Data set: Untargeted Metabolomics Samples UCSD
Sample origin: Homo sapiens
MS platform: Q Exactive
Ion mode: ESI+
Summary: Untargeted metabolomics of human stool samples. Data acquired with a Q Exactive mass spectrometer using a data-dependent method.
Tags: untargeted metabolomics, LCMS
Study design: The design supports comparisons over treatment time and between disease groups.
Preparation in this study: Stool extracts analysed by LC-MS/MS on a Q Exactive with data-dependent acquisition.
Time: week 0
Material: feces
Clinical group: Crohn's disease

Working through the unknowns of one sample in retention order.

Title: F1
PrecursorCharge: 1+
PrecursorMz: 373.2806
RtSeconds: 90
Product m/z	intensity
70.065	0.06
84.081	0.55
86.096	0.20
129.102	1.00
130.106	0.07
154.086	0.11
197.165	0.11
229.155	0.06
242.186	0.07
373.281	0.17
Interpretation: Fragments: 154.086 C8H12NO2+, 129.102 C6H13N2O+, 86.096 C5H12N+, 84.081 C5H10N+. [M+H]+ of C18H36N4O4; a weak lead is Lys-Leu-Ile, CCC(C)C(NC(=O)C(CC(C)C)NC(=O)C(N)CCCCN)C(=O)O or something close to it.

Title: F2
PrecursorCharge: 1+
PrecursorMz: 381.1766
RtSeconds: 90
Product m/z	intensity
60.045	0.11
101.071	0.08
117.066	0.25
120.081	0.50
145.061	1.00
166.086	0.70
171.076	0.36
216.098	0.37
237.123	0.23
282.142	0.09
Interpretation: Peaks explained: 166.086 C9H12NO2+, 145.061 C5H9N2O3+. C17H25N4O6+; most likely C17H24N4O6 as [M+H]+. No structure assigned.
Possible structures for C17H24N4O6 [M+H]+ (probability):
- CC(NC(=O)CNC(=O)C(N)CO)C(=O)NC(Cc1ccccc1)C(=O)O (in silico), p=0.08
- Ser-Gln-Phe, NC(=O)CCC(NC(=O)C(N)CO)C(=O)NC(Cc1ccccc1)C(=O)O, p=0.05
- CC(NC(=O)C(N)CC(O)C(N)=O)C(=O)NC(Cc1ccccc1)C(=O)O (in silico), p=0.04
- something else, p=0.83

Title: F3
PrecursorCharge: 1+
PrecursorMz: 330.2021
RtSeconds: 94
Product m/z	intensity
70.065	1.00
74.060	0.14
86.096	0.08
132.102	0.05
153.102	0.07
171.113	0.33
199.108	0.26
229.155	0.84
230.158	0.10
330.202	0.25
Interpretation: Peaks explained: 229.155 C11H21N2O3+, 70.065 C4H8N+. C15H28N3O5+; most likely C15H27N3O5 as [M+H]+. No structure assigned. Class: Carboxylic acids and derivatives.
Possible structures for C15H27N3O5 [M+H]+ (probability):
- Thr-Pro-Ile, CCC(C)C(NC(=O)C1CCCN1C(=O)C(N)C(C)O)C(=O)O, p=0.27
- Thr-Pro-Leu, CC(C)CC(NC(=O)C1CCCN1C(=O)C(N)C(C)O)C(=O)O, p=0.15
- something else, p=0.58

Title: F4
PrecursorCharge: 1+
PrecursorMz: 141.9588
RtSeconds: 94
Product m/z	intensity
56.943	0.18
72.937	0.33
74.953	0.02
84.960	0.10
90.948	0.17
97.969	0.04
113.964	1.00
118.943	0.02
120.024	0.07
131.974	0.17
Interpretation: Reads as inorganic or metal-containing ion.

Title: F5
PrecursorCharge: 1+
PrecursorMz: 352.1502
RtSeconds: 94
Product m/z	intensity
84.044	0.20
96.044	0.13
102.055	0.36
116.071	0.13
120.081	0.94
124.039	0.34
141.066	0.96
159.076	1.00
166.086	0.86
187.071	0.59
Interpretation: [M+H]+ of C16H21N3O6; a weak lead is Gly-Glu-Phe, NCC(=O)NC(CCC(=O)O)C(=O)NC(Cc1ccccc1)C(=O)O or something close to it. Class: Carboxylic acids and derivatives.
Possible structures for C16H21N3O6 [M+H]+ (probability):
- Gly-Glu-Phe, NCC(=O)NC(CCC(=O)O)C(=O)NC(Cc1ccccc1)C(=O)O, p=0.67
- Glu-Gly-Phe, NC(CCC(=O)O)C(=O)NCC(=O)NC(Cc1ccccc1)C(=O)O, p=0.04
- something else, p=0.29

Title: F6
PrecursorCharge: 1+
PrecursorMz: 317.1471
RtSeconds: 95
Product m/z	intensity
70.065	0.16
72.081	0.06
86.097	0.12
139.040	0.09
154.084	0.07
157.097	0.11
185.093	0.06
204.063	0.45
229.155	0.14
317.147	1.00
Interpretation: Fragment formulas: 204.063 C9H11NNaO3+, 70.065 C4H8N+. C15H22N2NaO4+; most likely C15H22N2O4 as [M+Na]+. No structure assigned.

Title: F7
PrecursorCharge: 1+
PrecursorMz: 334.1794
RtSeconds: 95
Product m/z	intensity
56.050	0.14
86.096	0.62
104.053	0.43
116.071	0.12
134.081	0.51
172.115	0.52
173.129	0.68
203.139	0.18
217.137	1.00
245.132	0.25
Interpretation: Peaks explained: 217.137 C10H21N2OS+, 173.129 C8H17N2O2+, 172.115 C9H18NS+, 134.081 C5H12NO3+, 104.053 C4H10NS+, 86.096 C5H12N+. [M+H]+ of C14H27N3O4S; a weak lead is Met-Leu-Ala, CSCCC(N)C(=O)NC(CC(C)C)C(=O)NC(C)C(=O)O or something close to it.
Possible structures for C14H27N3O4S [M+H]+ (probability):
- Met-Leu-Ala, CSCCC(N)C(=O)NC(CC(C)C)C(=O)NC(C)C(=O)O, p=0.13
- Met-Ile-Ala, CCC(C)C(NC(=O)C(N)CCSC)C(=O)NC(C)C(=O)O, p=0.09
- something else, p=0.78

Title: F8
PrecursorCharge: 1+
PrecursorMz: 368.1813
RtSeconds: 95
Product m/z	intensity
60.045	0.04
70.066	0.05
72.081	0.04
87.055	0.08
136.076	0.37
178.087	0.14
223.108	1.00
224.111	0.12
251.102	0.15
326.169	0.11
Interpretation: Assigned ions: 251.102 C12H15N2O4+, 223.108 C11H15N2O3+, 178.087 C10H12NO2+, 136.076 C8H10NO+. [M+H]+ of C17H25N3O6; probably Ser-Tyr-Val, CC(C)C(NC(=O)C(Cc1ccc(O)cc1)NC(=O)C(N)CO)C(=O)O or a near isomer. Class: Carboxylic acids and derivatives.
Possible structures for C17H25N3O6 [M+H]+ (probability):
- Ser-Tyr-Val, CC(C)C(NC(=O)C(Cc1ccc(O)cc1)NC(=O)C(N)CO)C(=O)O, p=0.72
- Tyr-Ser-Val, CC(C)C(NC(=O)C(CO)NC(=O)C(N)Cc1ccc(O)cc1)C(=O)O, p=0.07
- something else, p=0.21

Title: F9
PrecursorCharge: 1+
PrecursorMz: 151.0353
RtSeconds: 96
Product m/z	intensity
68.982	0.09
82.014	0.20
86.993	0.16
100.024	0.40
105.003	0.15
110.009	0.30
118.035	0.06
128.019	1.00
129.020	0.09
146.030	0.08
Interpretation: Probably not a sample metabolite as such: magnesium adduct ion, MgC5H7N2O2+.

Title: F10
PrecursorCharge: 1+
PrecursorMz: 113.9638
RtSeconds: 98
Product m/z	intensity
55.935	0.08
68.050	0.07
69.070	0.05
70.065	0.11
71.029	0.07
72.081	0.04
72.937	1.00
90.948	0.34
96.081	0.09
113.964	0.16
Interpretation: Probably not a sample metabolite as such: iron adduct ion, FeC2H4NO+.

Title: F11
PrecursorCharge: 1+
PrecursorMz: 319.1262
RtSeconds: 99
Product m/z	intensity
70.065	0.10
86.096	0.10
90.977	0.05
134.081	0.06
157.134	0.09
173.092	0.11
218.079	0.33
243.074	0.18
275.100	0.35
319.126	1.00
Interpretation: Peaks explained: 275.100 C12H16N2NaO4+, 243.074 C11H12N2NaO3+, 218.079 C10H13NNaO3+, 173.092 C7H13N2O3+, 86.096 C5H12N+, 70.065 C4H8N+. Tentative composition C14H20N2NaO5+.

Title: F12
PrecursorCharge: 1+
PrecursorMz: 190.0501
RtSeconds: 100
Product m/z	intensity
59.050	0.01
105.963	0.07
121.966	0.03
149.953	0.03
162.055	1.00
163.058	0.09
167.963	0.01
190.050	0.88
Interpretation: Losses from the precursor: CO to 162.055. [M+H]+ of C10H7NO3; best candidate, uncertain: Kynurenic acid, O=C(O)c1cc(=O)c2ccccc2[nH]1. Class: Quinolines and derivatives.
Possible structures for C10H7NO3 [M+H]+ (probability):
- Kynurenic acid, O=C(O)c1cc(=O)c2ccccc2[nH]1, p=0.55
- 8-hydroxy-2-quinolinecarboxylic acid, O=C(O)c1ccc2cccc(O)c2n1, p=0.05
- something else, p=0.40

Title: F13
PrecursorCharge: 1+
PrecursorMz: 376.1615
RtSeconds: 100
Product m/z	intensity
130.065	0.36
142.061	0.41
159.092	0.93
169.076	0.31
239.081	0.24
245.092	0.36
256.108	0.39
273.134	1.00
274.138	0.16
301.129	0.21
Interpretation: Losses from the precursor: C2H5NO2 to 301.129. Main product ions: 273.134 C14H17N4O2+, 256.108 C14H14N3O2+, 159.092 C10H11N2+, 142.061 C5H8N3O2+. [M+H]+ of C17H21N5O5; probably NC(=O)CC(N)C(=O)NC(Cc1c[nH]c2ccccc12)C(=O)NCC(=O)O or a near isomer. Class: Polypeptides.
Possible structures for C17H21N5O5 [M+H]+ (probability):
- NC(=O)CC(N)C(=O)NC(Cc1c[nH]c2ccccc12)C(=O)NCC(=O)O, p=0.74
- something else, p=0.26

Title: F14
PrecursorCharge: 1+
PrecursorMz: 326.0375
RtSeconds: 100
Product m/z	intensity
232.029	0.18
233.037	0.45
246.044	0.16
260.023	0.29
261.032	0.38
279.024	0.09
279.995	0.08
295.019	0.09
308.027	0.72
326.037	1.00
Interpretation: Losses from the precursor: H2O to 308.027, C2H6O to 279.995. Fragments: 308.027 C11H10N5O2S2+, 260.023 C10H6N5O2S+, 232.029 C9H6N5OS+. [M+H]+ of C11H11N5O3S2, probably Urothion, CSc1c(C(O)CO)sc2nc3nc(N)[nH]c(=O)c3nc12. Class: Pteridines and derivatives.
Possible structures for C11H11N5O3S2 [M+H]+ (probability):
- Urothion, CSc1c(C(O)CO)sc2nc3nc(N)[nH]c(=O)c3nc12, p=0.76
- something else, p=0.24

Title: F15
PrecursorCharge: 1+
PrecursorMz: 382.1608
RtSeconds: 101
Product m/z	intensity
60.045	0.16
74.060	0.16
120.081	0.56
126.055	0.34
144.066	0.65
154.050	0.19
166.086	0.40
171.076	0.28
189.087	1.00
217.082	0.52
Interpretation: Fragments: 189.087 C7H13N2O4+, 144.066 C6H10NO3+. [M+H]+ of C17H23N3O7; probably Ser-Glu-Phe, NC(CO)C(=O)NC(CCC(=O)O)C(=O)NC(Cc1ccccc1)C(=O)O or a near isomer.
Possible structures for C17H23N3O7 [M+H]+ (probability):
- Ser-Glu-Phe, NC(CO)C(=O)NC(CCC(=O)O)C(=O)NC(Cc1ccccc1)C(=O)O, p=0.72
- something else, p=0.28

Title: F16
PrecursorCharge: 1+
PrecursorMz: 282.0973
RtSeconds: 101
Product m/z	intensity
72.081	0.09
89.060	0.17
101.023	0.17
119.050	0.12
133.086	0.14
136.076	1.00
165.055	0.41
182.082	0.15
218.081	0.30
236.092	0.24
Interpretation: Losses from the precursor: CH2O2 to 236.092, CH2O2 + H2O to 218.081. Fragments: 236.092 C12H14NO4+, 218.081 C12H12NO3+, 165.055 C9H9O3+, 136.076 C8H10NO+, 101.023 C4H5O3+, 89.060 C4H9O2+. [M+H]+ of C13H15NO6, probably O=C(O)CCC(=O)NC(Cc1ccc(O)cc1)C(=O)O. Class: Carboxylic acids and derivatives.
Possible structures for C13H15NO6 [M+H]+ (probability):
- O=C(O)CCC(=O)NC(Cc1ccc(O)cc1)C(=O)O, p=0.71
- something else, p=0.29

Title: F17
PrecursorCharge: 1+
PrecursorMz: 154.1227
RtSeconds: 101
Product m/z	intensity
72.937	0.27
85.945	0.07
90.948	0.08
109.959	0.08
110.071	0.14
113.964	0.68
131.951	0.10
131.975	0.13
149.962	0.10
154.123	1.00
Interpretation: Reads as inorganic or metal-containing ion.

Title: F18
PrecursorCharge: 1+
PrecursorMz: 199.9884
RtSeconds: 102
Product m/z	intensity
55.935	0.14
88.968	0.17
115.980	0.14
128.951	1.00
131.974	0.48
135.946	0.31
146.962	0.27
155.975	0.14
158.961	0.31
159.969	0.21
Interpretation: Reads as inorganic or metal-containing ion.

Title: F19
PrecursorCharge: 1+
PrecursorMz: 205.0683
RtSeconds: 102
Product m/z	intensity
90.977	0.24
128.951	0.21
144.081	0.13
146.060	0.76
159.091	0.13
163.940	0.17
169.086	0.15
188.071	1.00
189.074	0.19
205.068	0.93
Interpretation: Tentative composition C6H14NaO6+. Much of the strong signal is not assigned to this ion.

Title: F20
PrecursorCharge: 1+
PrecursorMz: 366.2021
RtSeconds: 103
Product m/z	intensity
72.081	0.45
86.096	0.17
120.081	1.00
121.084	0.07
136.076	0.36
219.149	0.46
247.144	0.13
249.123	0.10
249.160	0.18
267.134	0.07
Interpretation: Assigned ions: 249.160 C14H21N2O2+, 219.149 C13H19N2O+, 136.076 C8H10NO+, 120.081 C8H10N+, 86.096 C5H12N+, 72.081 C4H10N+. C18H28N3O5+; most likely C18H27N3O5 as [M+H]+. No structure assigned. Class: Polypeptides.
Possible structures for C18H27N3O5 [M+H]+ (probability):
- Val-Phe-Thr, CC(C)C(N)C(=O)NC(Cc1ccccc1)C(=O)NC(C(=O)O)C(C)O, p=0.30
- Phe-Val-Thr, CC(C)C(NC(=O)C(N)Cc1ccccc1)C(=O)NC(C(=O)O)C(C)O, p=0.03
- something else, p=0.67

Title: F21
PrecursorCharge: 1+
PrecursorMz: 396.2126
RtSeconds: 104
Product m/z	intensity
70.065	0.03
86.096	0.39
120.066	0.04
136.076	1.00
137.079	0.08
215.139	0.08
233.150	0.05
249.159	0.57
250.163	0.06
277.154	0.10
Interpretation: Fragments: 249.159 C14H21N2O2+, 136.076 C8H10NO+, 86.096 C5H12N+. [M+H]+ of C19H29N3O6; a weak lead is Tyr-Leu-Thr, CC(C)CC(NC(=O)C(N)Cc1ccc(O)cc1)C(=O)NC(C(=O)O)C(C)O or something close to it.

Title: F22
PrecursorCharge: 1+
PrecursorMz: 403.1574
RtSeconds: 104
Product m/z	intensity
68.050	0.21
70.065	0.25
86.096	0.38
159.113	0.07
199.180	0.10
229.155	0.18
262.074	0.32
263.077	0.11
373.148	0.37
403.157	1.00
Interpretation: Losses from the precursor: CH2O to 373.148. Small ions: 159.113 C7H15N2O2+, 86.096 C5H12N+, 70.065 C4H8N+, 68.050 C4H6N+. No formula scored well. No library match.

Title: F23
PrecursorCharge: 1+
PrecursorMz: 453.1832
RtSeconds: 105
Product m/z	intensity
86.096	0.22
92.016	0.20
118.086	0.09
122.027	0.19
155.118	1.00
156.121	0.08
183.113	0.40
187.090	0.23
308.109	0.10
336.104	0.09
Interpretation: Small ions: 155.118 C8H15N2O+, 118.086 C5H12NO2+, 86.096 C5H12N+. No formula scored well. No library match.

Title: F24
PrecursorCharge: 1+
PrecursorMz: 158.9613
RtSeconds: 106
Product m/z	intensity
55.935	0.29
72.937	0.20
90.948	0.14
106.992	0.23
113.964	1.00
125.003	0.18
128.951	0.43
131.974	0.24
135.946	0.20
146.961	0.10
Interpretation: Reads as inorganic or metal-containing ion.

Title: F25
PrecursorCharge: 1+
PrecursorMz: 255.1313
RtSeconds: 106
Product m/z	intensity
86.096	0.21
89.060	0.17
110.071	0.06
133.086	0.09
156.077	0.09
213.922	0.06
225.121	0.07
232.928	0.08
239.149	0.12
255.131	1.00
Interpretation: Losses from the precursor: CH2O to 225.121. Tentative composition C10H20N2NaO4+. A better scan would help confirm this.

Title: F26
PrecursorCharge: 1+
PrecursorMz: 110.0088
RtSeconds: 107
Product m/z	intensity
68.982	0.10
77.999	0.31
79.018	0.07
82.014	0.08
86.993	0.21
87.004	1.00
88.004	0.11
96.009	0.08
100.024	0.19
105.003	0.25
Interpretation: Probably not a sample metabolite as such: magnesium adduct ion, MgC3H4NO2+.

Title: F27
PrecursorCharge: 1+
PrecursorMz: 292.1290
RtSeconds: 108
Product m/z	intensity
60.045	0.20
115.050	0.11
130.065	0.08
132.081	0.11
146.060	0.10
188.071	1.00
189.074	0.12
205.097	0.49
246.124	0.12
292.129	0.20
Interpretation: Losses from the precursor: CH2O2 to 246.124. Main product ions: 205.097 C11H13N2O2+, 188.071 C11H10NO2+. [M+H]+ of C14H17N3O4; probably NC(CO)C(=O)NC(Cc1c[nH]c2ccccc12)C(=O)O or a near isomer. Class: Carboxylic acids and derivatives.
Possible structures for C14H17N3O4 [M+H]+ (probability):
- NC(CO)C(=O)NC(Cc1c[nH]c2ccccc12)C(=O)O, p=0.73
- something else, p=0.27

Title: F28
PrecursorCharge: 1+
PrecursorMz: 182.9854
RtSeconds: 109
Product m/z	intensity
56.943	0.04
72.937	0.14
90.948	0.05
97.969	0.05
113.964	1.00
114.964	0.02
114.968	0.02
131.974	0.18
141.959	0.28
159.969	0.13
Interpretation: Reads as inorganic or metal-containing ion.

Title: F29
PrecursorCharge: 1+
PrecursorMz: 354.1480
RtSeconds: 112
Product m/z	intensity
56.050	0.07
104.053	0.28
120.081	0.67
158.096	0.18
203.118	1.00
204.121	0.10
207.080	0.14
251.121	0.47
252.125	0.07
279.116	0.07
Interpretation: Fragments: 279.116 C14H19N2O2S+, 251.121 C13H19N2OS+, 203.118 C12H15N2O+, 158.096 C11H12N+, 120.081 C8H10N+, 104.053 C4H10NS+. [M+H]+ of C16H23N3O4S; probably Phe-Met-Gly, CSCCC(NC(=O)C(N)Cc1ccccc1)C(=O)NCC(=O)O or a near isomer. Class: Carboxylic acids and derivatives.
Possible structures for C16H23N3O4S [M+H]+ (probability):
- Phe-Met-Gly, CSCCC(NC(=O)C(N)Cc1ccccc1)C(=O)NCC(=O)O, p=0.71
- something else, p=0.29

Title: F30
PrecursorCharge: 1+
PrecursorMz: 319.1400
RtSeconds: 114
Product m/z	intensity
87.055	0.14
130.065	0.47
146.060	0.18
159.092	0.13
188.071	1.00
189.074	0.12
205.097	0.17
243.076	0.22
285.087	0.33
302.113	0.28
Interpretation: Losses from the precursor: NH3 to 302.113. Peaks explained: 302.113 C15H16N3O4+, 243.076 C13H11N2O3+, 205.097 C11H13N2O2+, 188.071 C11H10NO2+, 146.060 C9H8NO+, 130.065 C9H8N+. [M+H]+ of C15H18N4O4; probably Asn-Trp, NC(=O)CC(N)C(=O)NC(Cc1c[nH]c2ccccc12)C(=O)O or a near isomer. Class: Carboxylic acids and derivatives.
Possible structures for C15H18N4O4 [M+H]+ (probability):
- Asn-Trp, NC(=O)CC(N)C(=O)NC(Cc1c[nH]c2ccccc12)C(=O)O, p=0.71
- something else, p=0.29

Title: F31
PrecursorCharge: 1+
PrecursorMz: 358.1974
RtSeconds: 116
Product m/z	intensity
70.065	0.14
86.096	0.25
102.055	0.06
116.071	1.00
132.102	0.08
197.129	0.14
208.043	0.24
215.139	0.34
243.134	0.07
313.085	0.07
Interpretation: [M+H]+ of C16H27N3O6; a weak lead is Glu-Leu-Pro, CC(C)CC(NC(=O)C(N)CCC(=O)O)C(=O)N1CCCC1C(=O)O or something close to it. Class: Carboxylic acids and derivatives.
Possible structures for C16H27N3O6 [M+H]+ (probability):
- Glu-Leu-Pro, CC(C)CC(NC(=O)C(N)CCC(=O)O)C(=O)N1CCCC1C(=O)O, p=0.40
- Glu-Ile-Pro, CCC(C)C(NC(=O)C(N)CCC(=O)O)C(=O)N1CCCC1C(=O)O, p=0.05
- something else, p=0.55

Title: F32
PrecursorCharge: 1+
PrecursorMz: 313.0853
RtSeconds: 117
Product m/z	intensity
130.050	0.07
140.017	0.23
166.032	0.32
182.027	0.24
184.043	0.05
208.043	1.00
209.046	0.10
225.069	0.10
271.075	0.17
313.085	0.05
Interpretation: Losses from the precursor: C2H2O to 271.075. Assigned ions: 208.043 C10H10NO2S+, 166.032 C8H8NOS+. [M+H]+ of C13H16N2O5S, probably Acetaminophen mercapturate, CC(=O)Nc1ccc(O)c(SCC(NC(C)=O)C(=O)O)c1. Class: Carboxylic acids and derivatives.
Possible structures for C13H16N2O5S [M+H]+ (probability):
- Acetaminophen mercapturate, CC(=O)Nc1ccc(O)c(SCC(NC(C)=O)C(=O)O)c1, p=0.75
- something else, p=0.25

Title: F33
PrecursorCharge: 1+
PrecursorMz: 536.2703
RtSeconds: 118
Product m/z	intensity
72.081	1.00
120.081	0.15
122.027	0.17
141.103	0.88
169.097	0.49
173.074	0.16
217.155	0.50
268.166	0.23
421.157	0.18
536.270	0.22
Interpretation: Tentative composition C23H39N5NaO8+. Another ion of the same compound would help confirm this.

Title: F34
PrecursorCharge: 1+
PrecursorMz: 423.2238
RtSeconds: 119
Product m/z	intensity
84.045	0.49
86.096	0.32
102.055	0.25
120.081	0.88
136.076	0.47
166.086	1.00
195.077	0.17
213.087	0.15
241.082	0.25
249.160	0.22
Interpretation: Assigned ions: 241.082 C10H13N2O5+, 166.086 C9H12NO2+, 136.076 C8H10NO+, 120.081 C8H10N+, 86.096 C5H12N+, 84.045 C4H6NO+. C20H31N4O6+; most likely C20H30N4O6 as [M+H]+. No structure assigned.
